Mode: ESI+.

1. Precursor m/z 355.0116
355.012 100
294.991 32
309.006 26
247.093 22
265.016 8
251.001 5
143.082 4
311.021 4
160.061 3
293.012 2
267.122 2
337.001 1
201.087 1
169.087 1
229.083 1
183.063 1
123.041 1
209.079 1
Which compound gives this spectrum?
Mass differences fit CO2 to 311.021, CH2O2 to 309.006, C2H4O2 to 294.991. Fragments with one fitting formula: 143.082 C6H11N2O2+. Formula: undetermined. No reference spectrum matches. RT = 138 s

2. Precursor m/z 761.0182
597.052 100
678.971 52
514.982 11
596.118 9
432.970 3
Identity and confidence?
Reads as salt cluster ion (C18H27O18Na10+). A better scan would help confirm this. Estimated probability 0.84. RT = 155 s

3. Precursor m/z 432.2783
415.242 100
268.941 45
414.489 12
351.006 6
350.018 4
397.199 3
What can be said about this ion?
The ion is C18H42NO10+. A better scan would help confirm this. RT = 151 s

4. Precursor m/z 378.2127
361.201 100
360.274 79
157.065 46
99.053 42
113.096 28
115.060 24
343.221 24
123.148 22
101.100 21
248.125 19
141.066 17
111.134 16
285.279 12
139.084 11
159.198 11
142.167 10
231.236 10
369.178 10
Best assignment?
Fragments with one fitting formula: 141.066 C6H9N2O2+, 113.096 C7H13O+. Formula: undetermined. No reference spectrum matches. RT = 144 s

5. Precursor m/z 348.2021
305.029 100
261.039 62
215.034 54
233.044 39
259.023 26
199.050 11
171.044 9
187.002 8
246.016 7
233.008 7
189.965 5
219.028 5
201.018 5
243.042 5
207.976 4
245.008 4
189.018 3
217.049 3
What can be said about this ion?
Best ion formula, uncertain: C16H30NO7+. A better scan would help confirm this. Some main peaks are unassigned, so the spectrum may be mixed. RT = 126 s

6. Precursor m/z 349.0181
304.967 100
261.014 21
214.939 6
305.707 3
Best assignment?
Likely inorganic or metal-containing ion. Estimated probability 0.65. RT = 132 s

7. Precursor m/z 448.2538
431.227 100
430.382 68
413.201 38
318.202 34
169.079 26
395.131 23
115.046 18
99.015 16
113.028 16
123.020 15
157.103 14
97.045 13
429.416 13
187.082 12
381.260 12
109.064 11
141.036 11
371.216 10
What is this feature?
Mass differences fit NH3 to 431.227. Formula: undetermined. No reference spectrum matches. RT = 147 s

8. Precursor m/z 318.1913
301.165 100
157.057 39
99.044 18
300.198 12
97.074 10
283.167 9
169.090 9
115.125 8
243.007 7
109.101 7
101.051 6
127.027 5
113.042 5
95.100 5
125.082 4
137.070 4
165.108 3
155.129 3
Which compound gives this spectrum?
Best ion formula, uncertain: C15H28NO6+. A better scan would help confirm this. Estimated probability 0.86. RT = 122 s.
Peak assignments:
  m/z 99.044 C5H7O2+
  m/z 109.101 C8H13+
  m/z 301.165 C15H25O6+ (NH3 lost)

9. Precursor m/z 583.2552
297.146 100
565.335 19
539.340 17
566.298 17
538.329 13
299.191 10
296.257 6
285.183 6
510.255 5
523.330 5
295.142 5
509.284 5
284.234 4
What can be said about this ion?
Best ion formula, uncertain: C33H35N4O6+. A better scan would help confirm this. Estimated probability 0.90. RT = 140 s.
Peak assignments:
  m/z 297.146 C17H19N3O2+•

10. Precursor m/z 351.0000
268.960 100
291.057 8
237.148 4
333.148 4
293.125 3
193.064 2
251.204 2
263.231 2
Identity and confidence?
Reads as salt cluster ion (C8H12O8Na5+). A better scan would help confirm this. Estimated probability 0.86. RT = 153 s

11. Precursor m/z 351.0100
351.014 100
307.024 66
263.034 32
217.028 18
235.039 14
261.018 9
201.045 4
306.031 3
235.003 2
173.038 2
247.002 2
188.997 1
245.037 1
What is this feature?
Reads as iron adduct ion (FeC12H16O7Na+). Estimated probability 0.79. RT = 130 s

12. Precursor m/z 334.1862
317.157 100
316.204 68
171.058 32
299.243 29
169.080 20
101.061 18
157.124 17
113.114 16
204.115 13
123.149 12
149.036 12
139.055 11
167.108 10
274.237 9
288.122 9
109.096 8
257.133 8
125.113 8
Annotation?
The ion is C15H28NO7+. A better scan would help confirm this. RT = 146 s

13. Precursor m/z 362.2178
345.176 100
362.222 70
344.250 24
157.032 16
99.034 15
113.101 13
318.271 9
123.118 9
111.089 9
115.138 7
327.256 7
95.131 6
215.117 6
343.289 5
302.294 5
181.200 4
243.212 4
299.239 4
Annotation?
The ion is C17H32NO7+. A better scan would help confirm this. RT = 150 s

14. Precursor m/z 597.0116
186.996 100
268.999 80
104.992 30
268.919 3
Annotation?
Reads as salt cluster ion (C14H21O14Na8+). Estimated probability 0.94. RT = 154 s

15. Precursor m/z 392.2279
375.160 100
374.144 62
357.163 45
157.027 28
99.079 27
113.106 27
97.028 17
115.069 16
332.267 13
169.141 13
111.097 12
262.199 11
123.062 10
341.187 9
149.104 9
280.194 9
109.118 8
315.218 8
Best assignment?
Best ion formula, uncertain: C18H34NO8+. A better scan would help confirm this. RT = 123 s

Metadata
Acquired on: LTQ Velos ETD
Study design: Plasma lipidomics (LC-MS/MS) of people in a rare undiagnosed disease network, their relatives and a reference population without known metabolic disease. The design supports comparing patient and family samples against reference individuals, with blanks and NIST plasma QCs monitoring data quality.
Method: LC-MS/MS lipidomics positive mode
Run type: pooled QC
Data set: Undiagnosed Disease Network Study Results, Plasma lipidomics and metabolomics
